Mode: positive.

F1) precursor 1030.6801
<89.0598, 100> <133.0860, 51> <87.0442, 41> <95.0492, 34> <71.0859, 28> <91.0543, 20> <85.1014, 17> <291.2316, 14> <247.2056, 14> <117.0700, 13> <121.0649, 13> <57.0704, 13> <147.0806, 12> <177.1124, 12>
Small ions: 117.0700 C9H9+, 91.0543 C7H7+, 89.0598 C4H9O2+, 87.0442 C4H7O2+, 85.1014 C6H13+, 71.0859 C5H11+, 57.0704 C4H9+. Retention time: 4.4 min.

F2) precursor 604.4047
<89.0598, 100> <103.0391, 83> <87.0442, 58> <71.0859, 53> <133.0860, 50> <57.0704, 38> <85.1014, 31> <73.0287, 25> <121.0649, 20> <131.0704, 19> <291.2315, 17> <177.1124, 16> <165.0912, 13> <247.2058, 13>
[M+NH4]+ of C31H54O10; a weak lead is CCCCCCCCCc1ccc(OCCOCCOCCOCCOCCOCCOCCOCC(=O)O)cc1 or something close to it. Likely class: Phenol ethers. Retention time: 4.5 min.
Assigned peaks: m/z 57.0704 C4H9+ | m/z 71.0859 C5H11+ | m/z 73.0287 C3H5O2+ | m/z 85.1014 C6H13+ | m/z 87.0442 C4H7O2+ | m/z 89.0598 C4H9O2+ | m/z 103.0391 C4H7O3+ | m/z 121.0649 C8H9O+ | m/z 131.0704 C6H11O3+ | m/z 133.0860 C6H13O3+ | m/z 165.0912 C10H13O2+ | m/z 177.1124 C8H17O4+ | m/z 247.2058 C17H27O+ | m/z 291.2315 C19H31O2+
Possible structures for C31H54O10 [M+NH4]+ (probability): 39% CCCCCCCCCc1ccc(OCCOCCOCCOCCOCCOCCOCCOCC(=O)O)cc1 | 5% CCC(C)CCC(CC)c1ccc(OCCOCCOCCOCCOCCOCCOCCOCC(=O)O)cc1 | 3% CCCCCCC(C)(C)c1ccc(OCCOCCOCCOCCOCCOCCOCCOCC(=O)O)cc1 (in silico) | 53% other

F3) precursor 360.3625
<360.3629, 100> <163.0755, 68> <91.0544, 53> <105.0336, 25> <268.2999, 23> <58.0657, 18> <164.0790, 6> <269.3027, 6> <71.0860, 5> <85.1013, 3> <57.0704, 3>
[M]+ of C25H46N: Cetalkonium, CCCCCCCCCCCCCCCC[N+](C)(C)Cc1ccccc1, or an isomer much like it. Likely class: Benzene and substituted derivatives. Retention time: 5.0 min.
Assigned peaks: m/z 57.0704 C4H9+ | m/z 58.0657 C3H8N+ | m/z 71.0860 C5H11+ | m/z 85.1013 C6H13+ | m/z 91.0544 C7H7+ | m/z 268.2999 C18H38N+ (loss of C7H8) | m/z 360.3629 precursor
Possible structures for C25H46N [M]+ (probability): 97% Cetalkonium, CCCCCCCCCCCCCCCC[N+](C)(C)Cc1ccccc1 | 3% other

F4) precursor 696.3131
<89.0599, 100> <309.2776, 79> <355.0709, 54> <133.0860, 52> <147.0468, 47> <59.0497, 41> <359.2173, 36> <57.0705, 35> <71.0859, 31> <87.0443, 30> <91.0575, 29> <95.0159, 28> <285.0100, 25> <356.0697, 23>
Small ions: 89.0599 C4H9O2+, 87.0443 C4H7O2+, 71.0859 C5H11+, 59.0497 C3H7O+, 57.0705 C4H9+. Retention time: 5.3 min.

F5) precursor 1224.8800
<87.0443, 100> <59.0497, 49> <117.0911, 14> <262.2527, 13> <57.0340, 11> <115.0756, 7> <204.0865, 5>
Small ions: 115.0756 C6H11O2+, 87.0443 C4H7O2+, 59.0497 C3H7O+, 57.0340 C3H5O+. Retention time: 5.5 min.

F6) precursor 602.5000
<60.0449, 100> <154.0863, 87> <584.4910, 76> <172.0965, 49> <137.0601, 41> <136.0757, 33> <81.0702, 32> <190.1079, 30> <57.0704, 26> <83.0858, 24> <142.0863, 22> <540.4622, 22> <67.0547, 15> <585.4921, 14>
Best ion formula, uncertain: C34H68NO7+. Retention time: 5.9 min.
Assigned peaks: m/z 57.0704 C4H9+ | m/z 60.0449 C2H6NO+ | m/z 67.0547 C5H7+ | m/z 81.0702 C6H9+ | m/z 83.0858 C6H11+ | m/z 136.0757 C8H10NO+ | m/z 137.0601 C8H9O2+ | m/z 142.0863 C7H12NO2+ | m/z 154.0863 C8H12NO2+ | m/z 172.0965 C8H14NO3+ | m/z 190.1079 C8H16NO4+ | m/z 540.4622 C32H62NO5+ (loss of C2H6O2) | m/z 584.4910 C34H66NO6+ (loss of H2O)

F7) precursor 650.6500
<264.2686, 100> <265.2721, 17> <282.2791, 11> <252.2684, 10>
A weak lead: Cer 42:1;O2, C42H83NO3, [M+H]+. Retention time: 6.0 min.
Assigned peaks: m/z 252.2684 C17H34N+ | m/z 264.2686 C18H34N+ | m/z 282.2791 C18H36NO+

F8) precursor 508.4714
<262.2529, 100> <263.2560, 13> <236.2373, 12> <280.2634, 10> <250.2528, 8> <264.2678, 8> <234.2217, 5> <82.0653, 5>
A weak lead: Cer 32:2;O2, C32H61NO3, [M+H]+. Retention time: 6.1 min.
Assigned peaks: m/z 82.0653 C5H8N+ | m/z 234.2217 C16H28N+ | m/z 236.2373 C16H30N+ | m/z 250.2528 C17H32N+ | m/z 262.2529 C18H32N+ | m/z 264.2678 C18H34N+ | m/z 280.2634 C18H34NO+

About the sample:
Organism or sample type: Homo sapiens
Instrument: Q Exactive
Sample: method: C18 reverse phase, positive ESI, Q Exactive; extract: ethanol-water (9:1); time: day 3; material: feces
